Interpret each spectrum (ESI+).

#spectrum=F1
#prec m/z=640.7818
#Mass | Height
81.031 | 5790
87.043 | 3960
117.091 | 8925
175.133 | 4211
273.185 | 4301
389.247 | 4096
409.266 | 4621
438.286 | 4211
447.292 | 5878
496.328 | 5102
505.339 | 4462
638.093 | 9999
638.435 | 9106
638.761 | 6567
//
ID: Low-mass fragments fit 117.091 C6H13O2+, 87.043 C4H7O2+. tR 584 s.

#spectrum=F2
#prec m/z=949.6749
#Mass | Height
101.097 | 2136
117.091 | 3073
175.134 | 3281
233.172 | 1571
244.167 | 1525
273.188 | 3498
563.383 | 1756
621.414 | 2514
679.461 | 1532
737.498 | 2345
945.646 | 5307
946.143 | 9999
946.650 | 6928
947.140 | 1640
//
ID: Unassigned. tR 584 s.

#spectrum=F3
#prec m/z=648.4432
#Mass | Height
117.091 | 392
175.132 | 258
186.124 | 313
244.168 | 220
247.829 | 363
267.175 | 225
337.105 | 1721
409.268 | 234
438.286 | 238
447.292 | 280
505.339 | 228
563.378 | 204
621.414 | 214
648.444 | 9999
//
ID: Low-mass fragments fit 117.091 C6H13O2+. tR 585 s.

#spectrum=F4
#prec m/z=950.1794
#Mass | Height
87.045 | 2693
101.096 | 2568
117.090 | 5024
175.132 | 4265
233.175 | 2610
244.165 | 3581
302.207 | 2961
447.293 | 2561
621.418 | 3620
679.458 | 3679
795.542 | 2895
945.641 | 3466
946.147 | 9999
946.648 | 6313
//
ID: Low-mass fragments fit 101.096 C6H13O+. tR 585 s.

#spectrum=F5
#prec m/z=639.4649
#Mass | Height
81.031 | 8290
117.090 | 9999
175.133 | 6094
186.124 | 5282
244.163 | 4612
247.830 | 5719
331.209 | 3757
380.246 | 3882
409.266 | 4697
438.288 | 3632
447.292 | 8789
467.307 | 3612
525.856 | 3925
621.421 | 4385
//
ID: No confident match or formula. tR 585 s.

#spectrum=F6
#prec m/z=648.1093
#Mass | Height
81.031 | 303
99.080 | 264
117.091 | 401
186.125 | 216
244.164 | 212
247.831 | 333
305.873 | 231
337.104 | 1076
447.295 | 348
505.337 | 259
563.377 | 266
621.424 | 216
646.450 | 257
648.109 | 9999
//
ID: Low-mass fragments fit 117.091 C6H13O2+, 99.080 C6H11O+. tR 586 s.

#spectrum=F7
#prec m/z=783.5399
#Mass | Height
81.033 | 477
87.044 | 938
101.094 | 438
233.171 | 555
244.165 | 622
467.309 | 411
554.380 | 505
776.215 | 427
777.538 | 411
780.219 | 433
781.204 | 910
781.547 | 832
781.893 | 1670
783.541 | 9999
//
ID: Low-mass fragments fit 87.044 C4H7O2+, 81.033 C5H5O+. tR 586 s.

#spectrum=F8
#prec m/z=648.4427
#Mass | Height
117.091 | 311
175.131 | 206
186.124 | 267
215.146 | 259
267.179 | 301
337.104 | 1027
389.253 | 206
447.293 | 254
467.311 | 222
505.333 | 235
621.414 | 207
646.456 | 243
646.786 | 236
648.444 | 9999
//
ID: Low-mass fragments fit 117.091 C6H13O2+. tR 587 s.

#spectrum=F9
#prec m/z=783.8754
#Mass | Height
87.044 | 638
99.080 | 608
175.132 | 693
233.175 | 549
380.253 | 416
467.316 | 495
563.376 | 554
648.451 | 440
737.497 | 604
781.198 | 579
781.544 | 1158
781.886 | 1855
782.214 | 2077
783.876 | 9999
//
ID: Low-mass fragments fit 99.080 C6H11O+, 87.044 C4H7O2+. tR 587 s.

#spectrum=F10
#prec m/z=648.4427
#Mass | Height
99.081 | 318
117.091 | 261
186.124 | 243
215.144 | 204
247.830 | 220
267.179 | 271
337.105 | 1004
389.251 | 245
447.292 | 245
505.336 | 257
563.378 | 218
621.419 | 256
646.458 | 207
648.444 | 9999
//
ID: Low-mass fragments fit 117.091 C6H13O2+, 99.081 C6H11O+. tR 588 s.

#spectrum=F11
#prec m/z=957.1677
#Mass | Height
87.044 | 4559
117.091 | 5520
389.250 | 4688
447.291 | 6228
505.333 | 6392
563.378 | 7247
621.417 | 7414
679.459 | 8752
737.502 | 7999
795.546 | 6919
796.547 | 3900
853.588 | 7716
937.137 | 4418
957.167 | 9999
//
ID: Low-mass fragments fit 117.091 C6H13O2+, 87.044 C4H7O2+. tR 590 s.

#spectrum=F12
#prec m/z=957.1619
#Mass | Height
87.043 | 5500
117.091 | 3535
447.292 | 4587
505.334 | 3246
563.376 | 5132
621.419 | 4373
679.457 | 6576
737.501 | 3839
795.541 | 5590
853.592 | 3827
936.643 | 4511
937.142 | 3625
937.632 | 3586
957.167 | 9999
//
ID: Low-mass fragments fit 117.091 C6H13O2+. tR 592 s.

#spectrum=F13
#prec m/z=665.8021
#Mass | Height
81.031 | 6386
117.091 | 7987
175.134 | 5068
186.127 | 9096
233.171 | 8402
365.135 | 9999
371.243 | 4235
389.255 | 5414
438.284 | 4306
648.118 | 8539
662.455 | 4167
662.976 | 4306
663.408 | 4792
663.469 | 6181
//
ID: Reads as inorganic or metal-containing ion. A better scan would help confirm this. tR 593 s.

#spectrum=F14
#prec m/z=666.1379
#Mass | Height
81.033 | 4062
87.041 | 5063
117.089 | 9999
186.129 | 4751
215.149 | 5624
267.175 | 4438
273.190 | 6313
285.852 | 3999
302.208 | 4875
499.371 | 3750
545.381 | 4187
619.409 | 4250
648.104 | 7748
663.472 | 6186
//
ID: Reads as inorganic or metal-containing ion. A better scan would help confirm this. tR 593 s.

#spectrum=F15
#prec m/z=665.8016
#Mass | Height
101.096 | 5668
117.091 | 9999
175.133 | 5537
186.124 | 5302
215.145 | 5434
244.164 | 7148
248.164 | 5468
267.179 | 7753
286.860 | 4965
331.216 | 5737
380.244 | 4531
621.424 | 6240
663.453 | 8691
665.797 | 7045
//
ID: Reads as inorganic or metal-containing ion. A better scan would help confirm this. tR 595 s.

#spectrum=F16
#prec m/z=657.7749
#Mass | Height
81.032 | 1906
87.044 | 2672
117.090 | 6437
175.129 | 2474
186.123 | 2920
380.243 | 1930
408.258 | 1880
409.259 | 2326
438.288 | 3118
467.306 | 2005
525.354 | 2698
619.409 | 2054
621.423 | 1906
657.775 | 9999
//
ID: Low-mass fragments fit 87.044 C4H7O2+. tR 596 s.

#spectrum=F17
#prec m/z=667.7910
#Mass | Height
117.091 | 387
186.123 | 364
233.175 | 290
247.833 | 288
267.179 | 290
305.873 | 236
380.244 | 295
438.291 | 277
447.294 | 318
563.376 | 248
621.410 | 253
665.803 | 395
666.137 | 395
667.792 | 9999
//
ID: Reads as inorganic or metal-containing ion. A better scan would help confirm this. tR 598 s.

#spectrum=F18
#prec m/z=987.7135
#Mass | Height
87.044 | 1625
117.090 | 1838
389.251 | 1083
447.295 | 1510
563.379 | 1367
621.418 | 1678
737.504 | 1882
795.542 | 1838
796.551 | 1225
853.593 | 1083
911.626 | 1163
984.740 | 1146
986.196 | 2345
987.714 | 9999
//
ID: Low-mass fragments fit 87.044 C4H7O2+. tR 598 s.

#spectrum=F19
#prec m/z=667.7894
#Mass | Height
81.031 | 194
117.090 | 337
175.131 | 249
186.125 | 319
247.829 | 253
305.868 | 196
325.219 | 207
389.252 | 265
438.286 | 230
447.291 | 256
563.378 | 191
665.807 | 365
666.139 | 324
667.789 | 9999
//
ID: Reads as inorganic or metal-containing ion. A better scan would help confirm this. tR 599 s.

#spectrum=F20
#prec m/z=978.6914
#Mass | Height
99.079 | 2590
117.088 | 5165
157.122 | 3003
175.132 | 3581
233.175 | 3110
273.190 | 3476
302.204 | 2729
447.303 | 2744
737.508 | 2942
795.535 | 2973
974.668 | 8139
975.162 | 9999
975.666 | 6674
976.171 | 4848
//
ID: Low-mass fragments fit 157.122 C9H17O2+. tR 600 s.

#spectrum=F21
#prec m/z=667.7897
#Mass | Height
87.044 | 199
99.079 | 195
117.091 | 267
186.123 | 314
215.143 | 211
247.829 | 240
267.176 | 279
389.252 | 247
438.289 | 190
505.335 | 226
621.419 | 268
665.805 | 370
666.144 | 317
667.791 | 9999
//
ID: Reads as inorganic or metal-containing ion. A better scan would help confirm this. tR 600 s.

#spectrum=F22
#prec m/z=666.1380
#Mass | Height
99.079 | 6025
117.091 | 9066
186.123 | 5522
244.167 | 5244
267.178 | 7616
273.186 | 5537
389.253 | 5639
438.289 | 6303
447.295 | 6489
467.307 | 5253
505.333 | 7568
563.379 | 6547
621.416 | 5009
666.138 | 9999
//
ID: Reads as inorganic or metal-containing ion. A better scan would help confirm this. tR 600 s.

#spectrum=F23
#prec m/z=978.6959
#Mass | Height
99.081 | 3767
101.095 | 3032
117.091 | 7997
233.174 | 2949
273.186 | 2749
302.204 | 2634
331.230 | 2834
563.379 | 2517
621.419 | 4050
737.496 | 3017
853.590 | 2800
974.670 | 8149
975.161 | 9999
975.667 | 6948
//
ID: Low-mass fragments fit 117.091 C6H13O2+, 99.081 C6H11O+. tR 601 s.

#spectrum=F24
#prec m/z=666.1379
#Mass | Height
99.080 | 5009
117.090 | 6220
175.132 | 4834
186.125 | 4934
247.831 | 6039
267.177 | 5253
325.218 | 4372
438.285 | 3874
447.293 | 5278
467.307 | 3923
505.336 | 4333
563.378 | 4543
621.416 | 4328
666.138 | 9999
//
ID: Reads as inorganic or metal-containing ion. A better scan would help confirm this. tR 601 s.

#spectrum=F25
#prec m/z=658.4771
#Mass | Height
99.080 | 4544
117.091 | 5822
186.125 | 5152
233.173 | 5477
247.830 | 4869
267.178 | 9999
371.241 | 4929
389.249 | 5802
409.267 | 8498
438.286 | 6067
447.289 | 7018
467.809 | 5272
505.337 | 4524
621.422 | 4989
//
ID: Low-mass fragments fit 117.091 C6H13O2+. tR 601 s.

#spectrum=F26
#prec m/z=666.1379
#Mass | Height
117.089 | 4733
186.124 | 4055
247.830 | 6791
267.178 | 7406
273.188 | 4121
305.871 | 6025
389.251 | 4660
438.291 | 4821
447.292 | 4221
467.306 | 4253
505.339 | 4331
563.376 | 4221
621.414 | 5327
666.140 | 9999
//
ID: Reads as inorganic or metal-containing ion. A better scan would help confirm this. tR 602 s.

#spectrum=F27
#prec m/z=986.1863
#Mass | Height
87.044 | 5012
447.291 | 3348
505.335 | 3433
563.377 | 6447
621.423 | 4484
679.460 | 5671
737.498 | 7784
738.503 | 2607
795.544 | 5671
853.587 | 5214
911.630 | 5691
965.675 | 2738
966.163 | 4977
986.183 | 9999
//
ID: Low-mass fragments fit 87.044 C4H7O2+. tR 604 s.

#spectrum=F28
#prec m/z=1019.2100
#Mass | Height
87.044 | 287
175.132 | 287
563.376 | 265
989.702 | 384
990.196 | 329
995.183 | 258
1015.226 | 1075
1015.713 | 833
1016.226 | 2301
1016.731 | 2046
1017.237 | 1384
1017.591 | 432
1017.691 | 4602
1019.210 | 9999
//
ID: Low-mass fragments fit 87.044 C4H7O2+. tR 611 s.

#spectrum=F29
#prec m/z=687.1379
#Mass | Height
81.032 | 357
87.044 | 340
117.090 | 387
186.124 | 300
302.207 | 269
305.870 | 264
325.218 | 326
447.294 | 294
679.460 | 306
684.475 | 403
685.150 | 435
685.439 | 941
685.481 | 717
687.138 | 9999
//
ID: Low-mass fragments fit 87.044 C4H7O2+. tR 613 s.

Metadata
Sample origin: Homo sapiens
Mass spectrometer: maXis
Preparation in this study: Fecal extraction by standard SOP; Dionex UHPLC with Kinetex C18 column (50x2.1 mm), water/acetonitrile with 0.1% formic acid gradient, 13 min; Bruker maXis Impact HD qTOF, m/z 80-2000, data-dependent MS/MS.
Material: feces
Dataset: Danone fermentation study
